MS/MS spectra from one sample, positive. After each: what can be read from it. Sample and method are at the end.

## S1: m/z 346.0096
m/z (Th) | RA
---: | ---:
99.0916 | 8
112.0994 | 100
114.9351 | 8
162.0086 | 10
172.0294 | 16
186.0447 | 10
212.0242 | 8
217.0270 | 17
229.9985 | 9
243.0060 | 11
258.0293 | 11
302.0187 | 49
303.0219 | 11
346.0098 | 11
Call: Losses from the precursor: CO2 to 302.0187. By mass alone: 99.0916 C5H11N2+. No confident formula. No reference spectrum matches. tR 5.8 min.

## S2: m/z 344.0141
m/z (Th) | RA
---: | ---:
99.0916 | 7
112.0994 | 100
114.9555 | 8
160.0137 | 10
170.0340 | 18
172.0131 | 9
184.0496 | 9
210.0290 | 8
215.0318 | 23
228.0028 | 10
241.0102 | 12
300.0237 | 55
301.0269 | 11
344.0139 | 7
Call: Losses from the precursor: CO2 to 300.0237. By mass alone: 99.0916 C5H11N2+. No confident formula. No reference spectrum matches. tR 5.8 min.

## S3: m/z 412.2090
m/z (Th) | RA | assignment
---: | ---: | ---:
86.0965 | 14 | C5H12N+
104.1069 | 25 | C5H14NO+
125.0001 | 3 | 
170.1739 | 2 | 
175.8590 | 3 | 
184.0732 | 100 | C5H15NO4P+
185.0763 | 5 | 
391.8423 | 2 | 
394.1992 | 3 | 
412.2086 | 9 | precursor
Call: A weak lead: LPC 9:1;O, C17H34NO8P, [M+H]+. Confidence 0.51. tR 5.7 min.

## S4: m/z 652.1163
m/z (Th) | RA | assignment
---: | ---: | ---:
81.0336 | 36 | C5H5O+
82.0370 | 2 | 
112.0511 | 2 | 
130.9409 | 2 | 
152.0567 | 100 | C5H6N5O+
153.0601 | 2 | 
161.0599 | 10 | 
305.0517 | 3 | 
568.3663 | 2 | 
574.1447 | 2 | 
Call: Tentatively Cc1cn(C2CC(O)C(COP(=O)(O)OC3CC(n4cnc5c(=O)[nH]c(N)nc54)OC3COP(=O)(O)O)O2)c(=O)[nH]c1=O or a related isomer (C20H27N7O14P2, [M+H]+). Class: Pyrimidine nucleotides. Confidence 0.52. tR 5.8 min.
Possible structures for C20H27N7O14P2 [M+H]+ (probability): 0.42 Cc1cn(C2CC(O)C(COP(=O)(O)OC3CC(n4cnc5c(=O)[nH]c(N)nc54)OC3COP(=O)(O)O)O2)c(=O)[nH]c1=O; 0.18 Cc1cn(C2CC(OP(=O)(O)OCC3OC(n4cnc5c(=O)[nH]c(N)nc54)CC3O)C(COP(=O)(O)O)O2)c(=O)[nH]c1=O; 0.03 Cc1cn(C2CC(OP(=O)(O)O)C(COP(=O)(O)O)(CC3OC(n4cnc5c(=O)[nH]c(N)nc54)CC3O)O2)c(=O)[nH]c1=O; 0.37 other

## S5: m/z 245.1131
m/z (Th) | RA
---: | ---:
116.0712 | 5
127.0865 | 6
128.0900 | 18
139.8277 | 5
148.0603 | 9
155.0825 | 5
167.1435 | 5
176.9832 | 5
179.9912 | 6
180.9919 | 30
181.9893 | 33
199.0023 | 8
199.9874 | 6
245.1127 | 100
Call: Ion formula probably C10H17N2O5+. tR 5.7 min.

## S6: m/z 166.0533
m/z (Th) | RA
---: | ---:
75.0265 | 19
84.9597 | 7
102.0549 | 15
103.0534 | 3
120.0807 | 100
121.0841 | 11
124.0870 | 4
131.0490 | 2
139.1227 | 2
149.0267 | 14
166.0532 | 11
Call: Ion formula probably C5H12NO3S+. Some main peaks are unassigned, so the spectrum may be mixed. tR 5.7 min.

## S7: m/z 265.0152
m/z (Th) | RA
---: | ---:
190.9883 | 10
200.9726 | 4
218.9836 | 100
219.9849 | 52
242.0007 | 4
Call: Likely inorganic or metal-containing ion. Confidence 0.80. tR 5.7 min.

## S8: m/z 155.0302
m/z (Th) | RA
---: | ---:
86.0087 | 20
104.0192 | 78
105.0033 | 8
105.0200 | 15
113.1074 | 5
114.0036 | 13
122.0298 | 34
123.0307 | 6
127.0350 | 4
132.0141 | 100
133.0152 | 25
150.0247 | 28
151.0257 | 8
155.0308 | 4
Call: Reads as magnesium adduct ion (MgC4H7N2O3+). Confidence 0.73. tR 5.8 min.

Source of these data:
Organism: Homo sapiens
Instrument: Q Exactive
Extract: methanol, then water/methanol 4:1
Treatment: tobramycin
Method: HILIC positive DDA Q Exactive
Material: sputum
Clinical group: cystic fibrosis
Dataset: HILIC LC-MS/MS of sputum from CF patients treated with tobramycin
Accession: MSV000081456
